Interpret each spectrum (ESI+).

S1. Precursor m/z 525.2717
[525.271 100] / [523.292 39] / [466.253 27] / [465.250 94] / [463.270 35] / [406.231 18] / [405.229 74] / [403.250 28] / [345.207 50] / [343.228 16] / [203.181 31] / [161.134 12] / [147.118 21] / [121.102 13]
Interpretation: Ion formula probably C25H42NaO10+. Elutes at 423 s.
Assigned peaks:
121.102 C9H13+
147.118 C11H15+
161.134 C12H17+
203.181 C15H23+
345.207 C19H30NaO4+ loss of C6H12O6
463.270 C24H40NaO7+ loss of CH2O3
465.250 C23H38NaO8+ loss of C2H4O2
525.271 C25H42NaO10+ precursor

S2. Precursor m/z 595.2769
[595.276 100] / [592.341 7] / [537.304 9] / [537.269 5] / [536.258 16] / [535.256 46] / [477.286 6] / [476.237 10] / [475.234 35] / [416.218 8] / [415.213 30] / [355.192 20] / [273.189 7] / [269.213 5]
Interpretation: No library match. Formula: undetermined. Neutral losses: C2H4O2 to 535.256, C6H12O6 to 415.213. Elutes at 404 s.

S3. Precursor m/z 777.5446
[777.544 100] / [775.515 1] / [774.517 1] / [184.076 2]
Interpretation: A weak lead: PS 34:2, C40H74NO10P, [M+NH4]+. Elutes at 549 s.

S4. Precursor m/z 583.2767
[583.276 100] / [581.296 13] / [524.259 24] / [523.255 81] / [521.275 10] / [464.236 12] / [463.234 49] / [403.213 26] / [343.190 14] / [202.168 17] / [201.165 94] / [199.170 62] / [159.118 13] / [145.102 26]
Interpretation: Ion formula probably C27H44NaO12+. Elutes at 412 s.
Assigned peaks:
145.102 C11H13+
159.118 C12H15+
199.170 C12H23O2+
201.165 C15H21+
343.190 C19H28NaO4+
403.213 C21H32NaO6+ loss of C6H12O6
521.275 C26H42NaO9+ loss of CH2O3
523.255 C25H40NaO10+ loss of C2H4O2
583.276 C27H44NaO12+ precursor

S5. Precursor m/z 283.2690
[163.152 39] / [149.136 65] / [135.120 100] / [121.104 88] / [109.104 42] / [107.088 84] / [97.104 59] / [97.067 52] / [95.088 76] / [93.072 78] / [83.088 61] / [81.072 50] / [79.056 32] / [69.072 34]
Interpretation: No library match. Formula: undetermined. By mass alone: 79.056 C6H7+. Elutes at 462 s.

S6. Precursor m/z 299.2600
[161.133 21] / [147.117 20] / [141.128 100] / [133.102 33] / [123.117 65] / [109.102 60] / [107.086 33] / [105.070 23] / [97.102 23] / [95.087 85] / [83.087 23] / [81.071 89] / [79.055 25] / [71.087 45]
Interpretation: [M+H]+ of C18H34O3; best candidate, uncertain: 10-Oxooctadecanoic acid, CCCCCCCCC(=O)CCCCCCCCC(=O)O. Likely class: Fatty Acyls. Elutes at 474 s.
Chance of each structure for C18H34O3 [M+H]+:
10-Oxooctadecanoic acid, CCCCCCCCC(=O)CCCCCCCCC(=O)O (0.65)
something else (0.35)
Assigned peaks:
71.087 C5H11+
79.055 C6H7+
81.071 C6H9+
83.087 C6H11+
95.087 C7H11+
97.102 C7H13+
105.070 C8H9+ loss of C10H26O3
107.086 C8H11+ loss of C10H24O3
109.102 C8H13+ loss of C10H22O3
123.117 C9H15+ loss of C9H20O3
133.102 C10H13+ loss of C8H22O3
141.128 C9H17O+ loss of C9H18O2
147.117 C11H15+ loss of C7H20O3
161.133 C12H17+ loss of C6H18O3

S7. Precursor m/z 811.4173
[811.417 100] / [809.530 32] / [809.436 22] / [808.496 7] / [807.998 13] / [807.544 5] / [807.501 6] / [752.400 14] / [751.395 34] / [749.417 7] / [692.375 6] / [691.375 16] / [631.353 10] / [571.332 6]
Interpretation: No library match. Formula: undetermined. Neutral losses: C2H4O2 to 751.395, C6H12O6 to 631.353. Elutes at 467 s.

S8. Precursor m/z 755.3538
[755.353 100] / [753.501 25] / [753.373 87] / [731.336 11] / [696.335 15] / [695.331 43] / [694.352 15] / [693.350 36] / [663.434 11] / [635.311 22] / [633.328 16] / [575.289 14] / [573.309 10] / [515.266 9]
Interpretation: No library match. Formula: undetermined. Neutral losses: C2H4O2 to 695.331, C6H12O6 to 575.289. Elutes at 419 s.

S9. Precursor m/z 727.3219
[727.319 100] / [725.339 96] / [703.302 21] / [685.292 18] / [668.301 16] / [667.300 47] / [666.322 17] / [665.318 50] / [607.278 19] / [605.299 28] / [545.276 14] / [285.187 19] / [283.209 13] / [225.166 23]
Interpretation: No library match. Formula: undetermined. Neutral losses: C2H4O2 to 667.300. Elutes at 402 s.

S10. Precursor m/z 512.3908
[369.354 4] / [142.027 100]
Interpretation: Ion C29H55NO4P+, likely [M+H]+ of C29H54NO4P; structure open. Likely class: Steroids and steroid derivatives. This scan alone may not settle the call. Elutes at 501 s.
Chance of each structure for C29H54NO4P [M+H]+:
CC(C)CCCC(C)C1CCC2C3CCC4CC(OP(=O)(O)OCCN)CCC4(C)C3CCC12C (in silico) (0.12)
something else (0.88)
Assigned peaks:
142.027 C2H9NO4P+

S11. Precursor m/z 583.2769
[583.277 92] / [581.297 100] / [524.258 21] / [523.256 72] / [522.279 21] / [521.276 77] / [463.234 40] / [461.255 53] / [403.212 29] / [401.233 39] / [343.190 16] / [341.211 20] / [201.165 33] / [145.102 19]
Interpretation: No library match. Formula: undetermined. Neutral losses: C2H4O2 to 523.256, C6H12O6 to 403.212. Elutes at 403 s.

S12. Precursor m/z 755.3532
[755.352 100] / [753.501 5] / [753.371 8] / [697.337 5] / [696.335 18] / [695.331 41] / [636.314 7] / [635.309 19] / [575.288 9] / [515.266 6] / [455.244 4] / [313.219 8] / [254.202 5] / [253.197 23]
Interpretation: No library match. Formula: undetermined. Neutral losses: C2H4O2 to 695.331, C6H12O6 to 575.288. Elutes at 429 s.

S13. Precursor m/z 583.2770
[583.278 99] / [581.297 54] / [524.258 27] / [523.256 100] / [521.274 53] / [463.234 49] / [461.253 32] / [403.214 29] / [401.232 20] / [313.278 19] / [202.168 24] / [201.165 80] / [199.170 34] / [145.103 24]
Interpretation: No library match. Formula: undetermined. Neutral losses: C2H4O2 to 523.256, C6H12O6 to 403.214. By mass alone: 145.103 C11H13+. Elutes at 414 s.

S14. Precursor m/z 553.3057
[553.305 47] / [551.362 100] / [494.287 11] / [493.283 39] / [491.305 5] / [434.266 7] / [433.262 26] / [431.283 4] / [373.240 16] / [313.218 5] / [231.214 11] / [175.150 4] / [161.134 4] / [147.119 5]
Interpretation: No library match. Formula: undetermined. Neutral losses: C2H4O2 to 493.283, C6H12O6 to 373.240. Elutes at 465 s.

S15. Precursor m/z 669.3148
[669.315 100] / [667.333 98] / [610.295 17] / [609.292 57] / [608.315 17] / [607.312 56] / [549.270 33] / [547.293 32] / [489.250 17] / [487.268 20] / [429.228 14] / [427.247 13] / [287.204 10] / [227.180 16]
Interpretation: Ion formula probably C31H50NaO14+. Elutes at 414 s.
Assigned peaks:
287.204 C19H27O2+
427.247 C24H36NaO5+
429.228 C23H34NaO6+
489.250 C25H38NaO8+ loss of C6H12O6
607.312 C30H48NaO11+ loss of CH2O3
609.292 C29H46NaO12+ loss of C2H4O2
669.315 C31H50NaO14+ precursor

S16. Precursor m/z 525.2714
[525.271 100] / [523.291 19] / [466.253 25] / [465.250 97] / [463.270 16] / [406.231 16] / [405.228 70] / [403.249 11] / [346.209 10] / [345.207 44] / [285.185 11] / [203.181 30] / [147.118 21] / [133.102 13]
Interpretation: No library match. Formula: undetermined. Neutral losses: C2H4O2 to 465.250, C6H12O6 to 345.207. By mass alone: 147.118 C11H15+, 133.102 C10H13+. Elutes at 425 s.

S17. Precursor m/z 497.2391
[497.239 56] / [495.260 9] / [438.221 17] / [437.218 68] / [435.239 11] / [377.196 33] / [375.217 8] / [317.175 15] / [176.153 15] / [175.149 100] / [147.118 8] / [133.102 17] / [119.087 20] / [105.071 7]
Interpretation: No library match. Formula: undetermined. Neutral losses: C2H4O2 to 437.218, C6H12O6 to 317.175. By mass alone: 119.087 C9H11+, 105.071 C8H9+. Elutes at 398 s.

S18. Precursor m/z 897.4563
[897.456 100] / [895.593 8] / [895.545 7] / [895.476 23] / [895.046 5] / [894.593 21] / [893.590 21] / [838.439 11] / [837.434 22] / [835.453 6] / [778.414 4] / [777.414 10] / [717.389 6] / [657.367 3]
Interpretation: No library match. Formula: undetermined. Neutral losses: C2H4O2 to 837.434, C6H12O6 to 717.389. Elutes at 472 s.

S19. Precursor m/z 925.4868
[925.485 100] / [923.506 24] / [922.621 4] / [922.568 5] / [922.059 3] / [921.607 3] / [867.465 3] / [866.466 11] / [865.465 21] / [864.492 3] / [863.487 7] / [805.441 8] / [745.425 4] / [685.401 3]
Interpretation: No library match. Formula: undetermined. Neutral losses: C2H4O2 to 865.465, C6H12O6 to 745.425. Elutes at 503 s.

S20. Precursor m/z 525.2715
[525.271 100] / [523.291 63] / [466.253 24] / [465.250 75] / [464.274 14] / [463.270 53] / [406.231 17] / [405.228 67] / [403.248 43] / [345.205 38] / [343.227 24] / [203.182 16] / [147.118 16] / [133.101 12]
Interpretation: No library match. Formula: undetermined. Neutral losses: C2H4O2 to 465.250, C6H12O6 to 345.205. Elutes at 419 s.

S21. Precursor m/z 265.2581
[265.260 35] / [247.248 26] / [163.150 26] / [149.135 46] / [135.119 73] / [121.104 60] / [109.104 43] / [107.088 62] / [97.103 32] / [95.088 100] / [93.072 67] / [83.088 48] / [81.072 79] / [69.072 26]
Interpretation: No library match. Formula: undetermined. Neutral losses: H2O to 247.248. Elutes at 462 s.

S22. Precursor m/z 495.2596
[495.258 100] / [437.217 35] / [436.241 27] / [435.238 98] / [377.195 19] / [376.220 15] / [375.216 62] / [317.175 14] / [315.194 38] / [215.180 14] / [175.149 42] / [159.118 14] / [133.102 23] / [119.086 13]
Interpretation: Ion C24H40NaO9+, likely [M+Na]+ of C24H40O9; structure open. This scan alone may not settle the call. Elutes at 395 s.
Assigned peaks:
119.086 C9H11+
133.102 C10H13+
159.118 C12H15+
175.149 C13H19+
315.194 C18H28NaO3+ loss of C6H12O6
317.175 C17H26NaO4+ loss of C7H14O5
435.238 C22H36NaO7+ loss of C2H4O2
495.258 C24H40NaO9+ precursor

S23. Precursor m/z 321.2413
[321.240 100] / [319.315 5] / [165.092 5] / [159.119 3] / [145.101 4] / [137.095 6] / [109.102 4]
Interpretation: [M+Na]+ of C18H34O3; best candidate, uncertain: 10-Oxooctadecanoic acid, CCCCCCCCC(=O)CCCCCCCCC(=O)O. This ion alone may not settle the call. Elutes at 476 s.
Assigned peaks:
109.102 C8H13+
159.119 C12H15+ loss of C6H19NaO3
321.240 C18H34NaO3+ precursor

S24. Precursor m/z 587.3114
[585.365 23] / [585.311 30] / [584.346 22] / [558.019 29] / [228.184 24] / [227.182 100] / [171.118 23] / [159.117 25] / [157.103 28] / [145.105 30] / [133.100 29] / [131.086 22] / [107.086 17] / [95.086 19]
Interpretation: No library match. Formula: undetermined. By mass alone: 157.103 C12H13+. Elutes at 422 s.

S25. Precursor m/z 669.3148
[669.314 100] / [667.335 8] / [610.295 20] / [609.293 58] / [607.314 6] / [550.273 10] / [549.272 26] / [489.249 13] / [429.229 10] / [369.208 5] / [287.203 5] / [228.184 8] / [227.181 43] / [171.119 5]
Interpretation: Ion formula probably C31H50NaO14+. Elutes at 419 s.
Assigned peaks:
171.119 C13H15+
227.181 C17H23+
287.203 C19H27O2+
369.208 C21H30NaO4+
429.229 C23H34NaO6+
489.249 C25H38NaO8+ loss of C6H12O6
607.314 C30H48NaO11+ loss of CH2O3
609.293 C29H46NaO12+ loss of C2H4O2
669.314 C31H50NaO14+ precursor

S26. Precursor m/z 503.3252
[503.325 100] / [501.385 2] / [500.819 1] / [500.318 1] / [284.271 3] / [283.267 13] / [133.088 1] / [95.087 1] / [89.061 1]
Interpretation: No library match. Ranked ion formulas (unconfirmed): C26H47O9+ (70% of fragment height). By mass alone: 95.087 C7H11+. Elutes at 523 s.

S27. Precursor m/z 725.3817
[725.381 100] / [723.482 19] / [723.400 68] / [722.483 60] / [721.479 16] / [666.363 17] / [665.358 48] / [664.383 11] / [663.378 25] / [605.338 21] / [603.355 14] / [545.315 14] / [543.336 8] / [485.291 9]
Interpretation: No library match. Formula: undetermined. Neutral losses: C2H4O2 to 665.358, C6H12O6 to 545.315. Elutes at 470 s.

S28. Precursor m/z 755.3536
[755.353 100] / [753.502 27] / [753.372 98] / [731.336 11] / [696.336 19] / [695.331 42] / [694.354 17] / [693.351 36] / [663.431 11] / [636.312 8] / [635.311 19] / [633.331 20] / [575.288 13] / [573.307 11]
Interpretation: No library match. Formula: undetermined. Neutral losses: C2H4O2 to 695.331, C6H12O6 to 575.288. Elutes at 420 s.

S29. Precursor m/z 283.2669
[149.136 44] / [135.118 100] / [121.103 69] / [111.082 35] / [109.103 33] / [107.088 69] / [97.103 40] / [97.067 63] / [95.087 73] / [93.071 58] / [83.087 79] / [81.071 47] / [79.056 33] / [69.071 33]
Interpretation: Ion C18H35O2+, likely [M+H]+ of C18H34O2; structure open. This scan alone may not settle the call. Elutes at 546 s.
Assigned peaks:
69.071 C5H9+
79.056 C6H7+
81.071 C6H9+
83.087 C6H11+
93.071 C7H9+ loss of C11H26O2
95.087 C7H11+ loss of C11H24O2
97.067 C6H9O+ loss of C12H26O
97.103 C7H13+ loss of C11H22O2
107.088 C8H11+ loss of C10H24O2
109.103 C8H13+ loss of C10H22O2
111.082 C7H11O+ loss of C11H24O
121.103 C9H13+ loss of C9H22O2
135.118 C10H15+ loss of C8H20O2

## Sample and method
Organism: Homo sapiens
Instrument: maXis
Preparation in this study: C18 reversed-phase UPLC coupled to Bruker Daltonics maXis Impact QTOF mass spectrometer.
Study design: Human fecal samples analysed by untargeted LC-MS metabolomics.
Material: feces
Method: C18 reversed-phase UPLC, Bruker maXis Impact QTOF
Dataset: ONR - Human- QTOF
MassIVE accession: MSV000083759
